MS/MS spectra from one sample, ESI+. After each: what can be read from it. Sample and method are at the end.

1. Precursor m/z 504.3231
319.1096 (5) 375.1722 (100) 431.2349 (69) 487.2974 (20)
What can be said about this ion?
Best ion formula, uncertain: C29H47NO4P+. Observed at 5.7 min.
Assigned peaks: 319.1096 C17H20O4P+; 375.1722 C21H28O4P+; 431.2349 C25H36O4P+; 487.2974 C29H44O4P+
Possible structures for C29H43O4P [M+NH4]+ (probability): CC(C)(C)c1cc2c(c(C(C)(C)C)c1)OP(=O)(O)Oc1c(cc(C(C)(C)C)cc1C(C)(C)C)C2 (47%); other (53%)

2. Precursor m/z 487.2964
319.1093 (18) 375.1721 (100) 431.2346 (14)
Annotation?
[M+H]+ of C29H43O4P; best candidate, uncertain: CC(C)(C)c1cc2c(c(C(C)(C)C)c1)OP(=O)(O)Oc1c(cc(C(C)(C)C)cc1C(C)(C)C)C2. Likely class: Organic phosphoric acids and derivatives. Observed at 5.8 min.
Assigned peaks: 319.1093 C17H20O4P+; 375.1721 C21H28O4P+; 431.2346 C25H36O4P+
Possible structures for C29H43O4P [M+H]+ (probability): CC(C)(C)c1cc2c(c(C(C)(C)C)c1)OP(=O)(O)Oc1c(cc(C(C)(C)C)cc1C(C)(C)C)C2 (54%); CC(C)(C)c1ccc2c(C(C)(C)C)c1Cc1c(C(C)(C)C)ccc(c1C(C)(C)C)OP(=O)(O)O2 (4%); COP1(=O)Oc2c(cc(C(C)(C)C)cc2C(C)(C)C)-c2cc(C(C)(C)C)cc(C(C)(C)C)c2O1 (4%); CC(C)(C)c1cc2c(c(C(C)(C)C)c1)Cc1c(cc(C(C)(C)C)cc1C(C)(C)C)OP(=O)(O)O2 (4%); other (34%)

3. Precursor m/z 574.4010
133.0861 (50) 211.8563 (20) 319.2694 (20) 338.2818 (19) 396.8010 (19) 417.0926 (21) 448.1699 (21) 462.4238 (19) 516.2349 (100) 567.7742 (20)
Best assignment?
Low-mass fragments fit 133.0861 C6H13O3+. Commonly read as 133.0861 (polyethylene glycol unit), though other structures fit. Observed at 5.8 min.

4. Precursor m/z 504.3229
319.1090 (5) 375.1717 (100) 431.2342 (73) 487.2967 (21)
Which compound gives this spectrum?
Best ion formula, uncertain: C29H47NO4P+. Observed at 5.9 min.
Assigned peaks: 319.1090 C17H20O4P+; 375.1717 C21H28O4P+; 431.2342 C25H36O4P+; 487.2967 C29H44O4P+
Possible structures for C29H43O4P [M+NH4]+ (probability): CC(C)(C)c1cc2c(c(C(C)(C)C)c1)OP(=O)(O)Oc1c(cc(C(C)(C)C)cc1C(C)(C)C)C2 (47%); other (53%)

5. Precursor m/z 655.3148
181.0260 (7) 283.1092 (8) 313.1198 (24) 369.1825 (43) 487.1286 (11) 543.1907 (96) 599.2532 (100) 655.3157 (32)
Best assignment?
Tentative formulas, best first: C33H53O9P2+ (score 0.27, explains 100%). Mass differences fit C4H8 to 599.2532. Observed at 5.9 min.

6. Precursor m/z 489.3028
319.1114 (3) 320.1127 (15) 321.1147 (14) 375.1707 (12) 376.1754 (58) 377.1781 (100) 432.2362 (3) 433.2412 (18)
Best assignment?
Best ion formula, uncertain: C29H44O4P+. The selected precursor is its M+2 isotope peak. Observed at 5.9 min.

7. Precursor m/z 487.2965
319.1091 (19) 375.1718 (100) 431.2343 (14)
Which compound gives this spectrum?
[M+H]+ of C29H43O4P; best candidate, uncertain: CC(C)(C)c1cc2c(c(C(C)(C)C)c1)OP(=O)(O)Oc1c(cc(C(C)(C)C)cc1C(C)(C)C)C2. Observed at 5.9 min.
Assigned peaks: 319.1091 C17H20O4P+; 375.1718 C21H28O4P+; 431.2343 C25H36O4P+
Possible structures for C29H43O4P [M+H]+ (probability): CC(C)(C)c1cc2c(c(C(C)(C)C)c1)OP(=O)(O)Oc1c(cc(C(C)(C)C)cc1C(C)(C)C)C2 (54%); CC(C)(C)c1ccc2c(C(C)(C)C)c1Cc1c(C(C)(C)C)ccc(c1C(C)(C)C)OP(=O)(O)O2 (4%); COP1(=O)Oc2c(cc(C(C)(C)C)cc2C(C)(C)C)-c2cc(C(C)(C)C)cc(C(C)(C)C)c2O1 (4%); CC(C)(C)c1cc2c(c(C(C)(C)C)c1)Cc1c(cc(C(C)(C)C)cc1C(C)(C)C)OP(=O)(O)O2 (4%); other (34%)

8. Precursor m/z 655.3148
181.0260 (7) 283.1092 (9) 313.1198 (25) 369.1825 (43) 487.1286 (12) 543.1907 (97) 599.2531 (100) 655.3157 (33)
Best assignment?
Tentative formulas, best first: C33H53O9P2+ (score 0.27, explains 100%). Mass differences fit C4H8 to 599.2531. Observed at 6.1 min.

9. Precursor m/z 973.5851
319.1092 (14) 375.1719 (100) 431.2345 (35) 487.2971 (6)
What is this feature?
Best ion formula, uncertain: C58H87O8P2+. Observed at 6.2 min.
Assigned peaks: 319.1092 C17H20O4P+; 375.1719 C21H28O4P+; 431.2345 C25H36O4P+; 487.2971 C29H44O4P+
Possible structures for C29H43O4P [2M+H]+ (probability): CC(C)(C)c1cc2c(c(C(C)(C)C)c1)OP(=O)(O)Oc1c(cc(C(C)(C)C)cc1C(C)(C)C)C2 (30%); other (70%)

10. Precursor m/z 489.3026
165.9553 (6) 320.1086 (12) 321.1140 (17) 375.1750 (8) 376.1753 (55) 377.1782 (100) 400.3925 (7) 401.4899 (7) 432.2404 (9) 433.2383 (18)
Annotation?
Best ion formula, uncertain: C29H44O4P+. The selected precursor is its M+2 isotope peak. Observed at 6.2 min.

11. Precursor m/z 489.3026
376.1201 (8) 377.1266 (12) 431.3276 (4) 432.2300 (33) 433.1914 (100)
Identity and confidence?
Best ion formula, uncertain: C29H44O4P+. The selected precursor is its M+2 isotope peak. Observed at 6.2 min.

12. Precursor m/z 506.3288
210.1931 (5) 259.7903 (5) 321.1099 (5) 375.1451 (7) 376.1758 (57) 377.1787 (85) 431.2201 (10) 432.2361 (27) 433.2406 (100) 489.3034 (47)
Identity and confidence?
Best ion formula, uncertain: C29H47NO4P+. The selected precursor is its M+2 isotope peak. Observed at 6.2 min.

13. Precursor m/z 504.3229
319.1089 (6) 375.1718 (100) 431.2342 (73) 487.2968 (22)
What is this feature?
Best ion formula, uncertain: C29H47NO4P+. Observed at 6.2 min.
Assigned peaks: 319.1089 C17H20O4P+; 375.1718 C21H28O4P+; 431.2342 C25H36O4P+; 487.2968 C29H44O4P+
Possible structures for C29H43O4P [M+NH4]+ (probability): CC(C)(C)c1cc2c(c(C(C)(C)C)c1)OP(=O)(O)Oc1c(cc(C(C)(C)C)cc1C(C)(C)C)C2 (47%); other (53%)

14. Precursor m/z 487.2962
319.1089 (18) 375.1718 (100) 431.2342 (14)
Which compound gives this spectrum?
[M+H]+ of C29H43O4P; best candidate, uncertain: CC(C)(C)c1cc2c(c(C(C)(C)C)c1)OP(=O)(O)Oc1c(cc(C(C)(C)C)cc1C(C)(C)C)C2. Likely class: Organic phosphoric acids and derivatives. Observed at 6.3 min.
Assigned peaks: 319.1089 C17H20O4P+; 375.1718 C21H28O4P+; 431.2342 C25H36O4P+
Possible structures for C29H43O4P [M+H]+ (probability): CC(C)(C)c1cc2c(c(C(C)(C)C)c1)OP(=O)(O)Oc1c(cc(C(C)(C)C)cc1C(C)(C)C)C2 (54%); CC(C)(C)c1ccc2c(C(C)(C)C)c1Cc1c(C(C)(C)C)ccc(c1C(C)(C)C)OP(=O)(O)O2 (4%); COP1(=O)Oc2c(cc(C(C)(C)C)cc2C(C)(C)C)-c2cc(C(C)(C)C)cc(C(C)(C)C)c2O1 (4%); CC(C)(C)c1cc2c(c(C(C)(C)C)c1)Cc1c(cc(C(C)(C)C)cc1C(C)(C)C)OP(=O)(O)O2 (4%); other (34%)

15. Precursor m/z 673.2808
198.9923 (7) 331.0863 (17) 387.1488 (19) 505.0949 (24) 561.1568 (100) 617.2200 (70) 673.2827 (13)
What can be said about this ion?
Tentative formulas, best first: C33H46NaO13+ (score 0.50, explains 94%). Top candidate: [M+Na]+ of C33H46O13. Assuming C33H46NaO13+: assigned ions: 617.2200 C29H38NaO13+, 561.1568 C25H30NaO13+, 505.0949 C21H22NaO13+, 387.1488 C14H27O12+, 331.0863 C10H19O12+. Mass differences fit C4H8 to 617.2200. Observed at 6.3 min.

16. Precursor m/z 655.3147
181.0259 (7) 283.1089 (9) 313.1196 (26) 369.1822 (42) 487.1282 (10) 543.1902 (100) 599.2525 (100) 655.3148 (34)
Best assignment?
Tentative formulas, best first: C40H44N2NaO5+ (score 0.23, explains 97%). Mass differences fit C4H8 to 599.2525. Observed at 6.4 min.

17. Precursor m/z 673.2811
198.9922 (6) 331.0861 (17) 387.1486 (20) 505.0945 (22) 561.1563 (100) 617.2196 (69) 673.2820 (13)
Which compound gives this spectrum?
Tentative formulas, best first: C33H46NaO13+ (score 0.54, explains 94%). Top candidate: [M+Na]+ of C33H46O13. Assuming C33H46NaO13+: fragment formulas: 617.2196 C29H38NaO13+, 561.1563 C25H30NaO13+, 505.0945 C21H22NaO13+, 387.1486 C14H27O12+, 331.0861 C10H19O12+. Mass differences fit C4H8 to 617.2196. Observed at 6.7 min.

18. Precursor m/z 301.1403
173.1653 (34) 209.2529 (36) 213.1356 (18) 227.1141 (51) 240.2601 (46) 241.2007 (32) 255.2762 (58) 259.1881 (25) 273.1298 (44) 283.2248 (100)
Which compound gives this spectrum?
Best ion formula, uncertain: C16H22NaO4+. Observed at 6.8 min.

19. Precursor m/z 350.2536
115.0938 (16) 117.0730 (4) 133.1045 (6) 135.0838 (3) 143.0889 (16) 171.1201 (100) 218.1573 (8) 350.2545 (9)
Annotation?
Tentative formulas, best first: C18H40NOS2+ (score 0.20, explains 82%). Observed at 6.9 min.

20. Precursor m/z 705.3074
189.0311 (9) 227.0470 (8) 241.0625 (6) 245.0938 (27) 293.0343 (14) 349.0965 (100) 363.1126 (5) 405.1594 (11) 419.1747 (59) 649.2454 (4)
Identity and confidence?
Tentative formulas, best first: C29H54O17P+ (score 0.36, explains 96%); C34H50NaO14+ (score 0.27, explains 93%). Observed at 6.9 min.

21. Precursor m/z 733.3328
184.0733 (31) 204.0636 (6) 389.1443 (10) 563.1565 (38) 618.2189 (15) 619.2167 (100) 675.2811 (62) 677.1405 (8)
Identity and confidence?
Tentative formulas, best first: C41H53N2O6S2+ (score 0.40, explains 93%). Observed at 7.0 min.

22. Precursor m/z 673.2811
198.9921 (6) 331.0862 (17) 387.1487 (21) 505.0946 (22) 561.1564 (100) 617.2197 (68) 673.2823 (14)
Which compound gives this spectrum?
Tentative formulas, best first: C33H46NaO13+ (score 0.53, explains 94%). Top candidate: [M+Na]+ of C33H46O13. Assuming C33H46NaO13+: fragments: 617.2197 C29H38NaO13+, 561.1564 C25H30NaO13+, 505.0946 C21H22NaO13+, 387.1487 C14H27O12+, 331.0862 C10H19O12+. Mass differences fit C4H8 to 617.2197. Observed at 7.1 min.

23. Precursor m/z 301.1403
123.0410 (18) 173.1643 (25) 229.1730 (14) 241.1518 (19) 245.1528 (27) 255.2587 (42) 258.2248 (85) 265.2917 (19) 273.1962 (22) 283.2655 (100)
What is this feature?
Composition C16H22NaO4+; not identified further. This ion alone may not settle the call. Observed at 7.2 min.

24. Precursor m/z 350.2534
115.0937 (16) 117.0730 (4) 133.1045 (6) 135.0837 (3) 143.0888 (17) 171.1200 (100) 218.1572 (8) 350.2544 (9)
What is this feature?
Tentative formulas, best first: C18H40NOS2+ (score 0.12, explains 81%). Observed at 7.2 min.

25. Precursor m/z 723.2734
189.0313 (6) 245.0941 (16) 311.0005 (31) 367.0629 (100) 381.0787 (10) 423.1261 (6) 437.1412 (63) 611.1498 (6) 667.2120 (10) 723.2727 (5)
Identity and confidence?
Tentative formulas, best first: C40H44NaO11+ (score 0.23, explains 100%). Mass differences fit C4H8 to 667.2120. Observed at 7.3 min.

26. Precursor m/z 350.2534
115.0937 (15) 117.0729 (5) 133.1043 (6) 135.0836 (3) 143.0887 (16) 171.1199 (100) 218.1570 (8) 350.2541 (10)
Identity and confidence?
Tentative formulas, best first: C18H40NOS2+ (score 0.16, explains 82%). Observed at 7.4 min.

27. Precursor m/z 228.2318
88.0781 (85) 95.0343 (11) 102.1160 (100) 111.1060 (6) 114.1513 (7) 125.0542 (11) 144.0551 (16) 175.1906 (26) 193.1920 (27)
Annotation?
Best ion formula, uncertain: C14H30NO+. Much of the strong signal is not assigned to this ion. Observed at 7.5 min.

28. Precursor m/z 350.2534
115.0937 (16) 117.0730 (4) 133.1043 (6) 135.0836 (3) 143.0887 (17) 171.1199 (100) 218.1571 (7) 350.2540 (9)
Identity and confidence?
Tentative formulas, best first: C18H40NOS2+ (score 0.16, explains 82%). Observed at 7.6 min.

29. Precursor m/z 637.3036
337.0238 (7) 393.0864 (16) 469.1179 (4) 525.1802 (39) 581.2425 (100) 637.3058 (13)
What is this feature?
Best ion formula, uncertain: C33H51O8P2+. This ion alone may not settle the call. Observed at 8.0 min.
Assigned peaks: 337.0238 C11H15O8P2+; 393.0864 C15H23O8P2+; 469.1179 C21H27O8P2+; 525.1802 C25H35O8P2+; 581.2425 C29H43O8P2+; 637.3058 C33H51O8P2+ (precursor)

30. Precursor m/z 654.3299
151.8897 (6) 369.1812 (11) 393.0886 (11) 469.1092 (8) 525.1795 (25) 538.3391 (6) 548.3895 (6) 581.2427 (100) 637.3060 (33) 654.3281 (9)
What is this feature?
Best ion formula, uncertain: C33H54NO8P2+. Observed at 8.0 min.
Assigned peaks: 369.1812 C19H30O5P+; 393.0886 C18H21NO5P2+•; 525.1795 C25H35O8P2+; 581.2427 C29H43O8P2+; 637.3060 C33H51O8P2+; 654.3281 C33H54NO8P2+ (precursor)
Possible structures for C33H50O8P2 [M+NH4]+ (probability): CC(C)(C)c1ccc(OP2(=O)OCC3(CO2)COP(=O)(Oc2ccc(C(C)(C)C)cc2C(C)(C)C)OC3)c(C(C)(C)C)c1 (33%); other (67%)

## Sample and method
Organism: Homo sapiens
Acquired on: LTQ Velos ETD
Material: cerebrospinal fluid
Clinical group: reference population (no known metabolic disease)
Method: lipidomics LC-MS/MS positive mode
Dataset: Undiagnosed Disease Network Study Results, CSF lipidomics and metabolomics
